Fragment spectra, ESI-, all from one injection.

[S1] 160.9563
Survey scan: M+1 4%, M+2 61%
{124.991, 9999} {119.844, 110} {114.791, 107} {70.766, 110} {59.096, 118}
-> The ion is C6H3Cl2O-. A better scan would help confirm this. Some main peaks are unassigned, so the spectrum may be mixed. It comes off at 56.6 min. Collision energy 35.

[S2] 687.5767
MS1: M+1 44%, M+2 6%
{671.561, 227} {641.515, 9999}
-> Likely inorganic or metal-containing ion. A better scan would help confirm this. It comes off at 56.6 min. Collision energy 35.

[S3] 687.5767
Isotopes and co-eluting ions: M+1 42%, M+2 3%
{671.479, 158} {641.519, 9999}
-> Likely inorganic or metal-containing ion. A better scan would help confirm this. It comes off at 56.7 min. Collision energy 35.

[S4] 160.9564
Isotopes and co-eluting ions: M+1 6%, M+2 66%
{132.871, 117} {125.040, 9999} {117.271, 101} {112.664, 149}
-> The ion is C6H3Cl2O-. A better scan would help confirm this. Some main peaks are unassigned, so the spectrum may be mixed. It comes off at 56.6 min. Collision energy 35.

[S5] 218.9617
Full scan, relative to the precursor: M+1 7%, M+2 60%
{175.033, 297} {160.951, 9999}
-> Ion formula probably C8H5Cl2O3-. Some main peaks are unassigned, so the spectrum may be mixed. It comes off at 56.6 min. Collision energy 35.

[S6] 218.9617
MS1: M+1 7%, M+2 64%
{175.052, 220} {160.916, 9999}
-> The ion is C8H5Cl2O3-. A better scan would help confirm this. Some main peaks are unassigned, so the spectrum may be mixed. It comes off at 56.8 min. Collision energy 35.

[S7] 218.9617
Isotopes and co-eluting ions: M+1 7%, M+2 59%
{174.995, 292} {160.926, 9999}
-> Ion formula probably C8H5Cl2O3-. A better scan would help confirm this. Some main peaks are unassigned, so the spectrum may be mixed. It comes off at 56.7 min. Collision energy 35.

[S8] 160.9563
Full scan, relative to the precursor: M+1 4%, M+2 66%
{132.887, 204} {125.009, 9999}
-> The ion is C6H3Cl2O-. May be an in-source fragment. Some main peaks are unassigned, so the spectrum may be mixed. It comes off at 56.7 min. Collision energy 35.

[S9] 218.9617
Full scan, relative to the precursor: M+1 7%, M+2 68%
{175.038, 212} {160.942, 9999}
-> The ion is C8H5Cl2O3-. A better scan would help confirm this. Some main peaks are unassigned, so the spectrum may be mixed. It comes off at 56.6 min. Collision energy 35.

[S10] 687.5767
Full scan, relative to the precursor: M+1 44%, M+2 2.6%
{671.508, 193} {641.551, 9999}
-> Likely inorganic or metal-containing ion. A better scan would help confirm this. It comes off at 56.5 min. Collision energy 35.

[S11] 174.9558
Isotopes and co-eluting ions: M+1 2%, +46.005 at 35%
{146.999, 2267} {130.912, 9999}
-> Likely inorganic or metal-containing ion. A better scan would help confirm this. It comes off at 56.9 min. Collision energy 35.

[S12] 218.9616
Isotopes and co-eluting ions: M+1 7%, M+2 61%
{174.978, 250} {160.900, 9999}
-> The ion is C8H5Cl2O3-. A better scan would help confirm this. Some main peaks are unassigned, so the spectrum may be mixed. It comes off at 56.7 min. Collision energy 35.

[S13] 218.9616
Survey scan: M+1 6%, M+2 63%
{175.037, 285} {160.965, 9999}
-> Ion formula probably C8H5Cl2O3-. Some main peaks are unassigned, so the spectrum may be mixed. It comes off at 56.8 min. Collision energy 35.

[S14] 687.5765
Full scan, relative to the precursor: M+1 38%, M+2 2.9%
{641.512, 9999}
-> Likely inorganic or metal-containing ion. A better scan would help confirm this. It comes off at 56.7 min. Collision energy 35.

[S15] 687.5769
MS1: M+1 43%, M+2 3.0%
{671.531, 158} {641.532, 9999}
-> Likely inorganic or metal-containing ion. A better scan would help confirm this. It comes off at 56.6 min. Collision energy 35.

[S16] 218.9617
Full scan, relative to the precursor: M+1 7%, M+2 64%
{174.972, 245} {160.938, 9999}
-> C8H5Cl2O3-; most likely C8H6Cl2O3 as [M-H]-. No structure assigned. Some main peaks are unassigned, so the spectrum may be mixed. It comes off at 56.7 min. Collision energy 35.

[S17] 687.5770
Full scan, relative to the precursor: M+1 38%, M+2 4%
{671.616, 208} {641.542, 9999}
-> Likely inorganic or metal-containing ion. A better scan would help confirm this. It comes off at 56.8 min. Collision energy 35.

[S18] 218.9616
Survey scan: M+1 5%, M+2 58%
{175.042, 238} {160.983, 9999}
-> Ion formula probably C8H5Cl2O3-. Some main peaks are unassigned, so the spectrum may be mixed. It comes off at 56.9 min. Collision energy 35.

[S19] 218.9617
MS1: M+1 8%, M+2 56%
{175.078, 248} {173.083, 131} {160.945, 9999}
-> Ion formula probably C8H5Cl2O3-. A better scan would help confirm this. Some main peaks are unassigned, so the spectrum may be mixed. It comes off at 57.0 min. Collision energy 35.

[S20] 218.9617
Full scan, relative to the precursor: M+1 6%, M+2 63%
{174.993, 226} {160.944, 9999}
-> Ion formula probably C8H5Cl2O3-. A better scan would help confirm this. Some main peaks are unassigned, so the spectrum may be mixed. It comes off at 56.8 min. Collision energy 35.

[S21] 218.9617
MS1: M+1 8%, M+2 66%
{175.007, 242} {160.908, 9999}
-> Ion formula probably C8H5Cl2O3-. A better scan would help confirm this. Some main peaks are unassigned, so the spectrum may be mixed. It comes off at 56.9 min. Collision energy 35.

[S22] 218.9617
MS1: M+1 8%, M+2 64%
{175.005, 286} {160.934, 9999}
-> The ion is C8H5Cl2O3-. A better scan would help confirm this. Some main peaks are unassigned, so the spectrum may be mixed. It comes off at 56.6 min. Collision energy 35.

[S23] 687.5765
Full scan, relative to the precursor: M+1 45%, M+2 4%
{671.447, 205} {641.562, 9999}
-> Likely inorganic or metal-containing ion. A better scan would help confirm this. It comes off at 56.7 min. Collision energy 35.

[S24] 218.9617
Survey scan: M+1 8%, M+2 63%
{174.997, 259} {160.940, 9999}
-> The ion is C8H5Cl2O3-. A better scan would help confirm this. Some main peaks are unassigned, so the spectrum may be mixed. It comes off at 56.6 min. Collision energy 35.

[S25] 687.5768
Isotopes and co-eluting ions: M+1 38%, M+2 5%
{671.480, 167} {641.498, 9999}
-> Likely inorganic or metal-containing ion. A better scan would help confirm this. It comes off at 56.6 min. Collision energy 35.

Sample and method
Listed for the study as a whole: Jatropha curcas, blank sample
Acquired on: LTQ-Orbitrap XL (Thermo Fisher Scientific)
Run details: organism: Jatropha curcas; tissue: fruit; dev stage: stage 3
Title: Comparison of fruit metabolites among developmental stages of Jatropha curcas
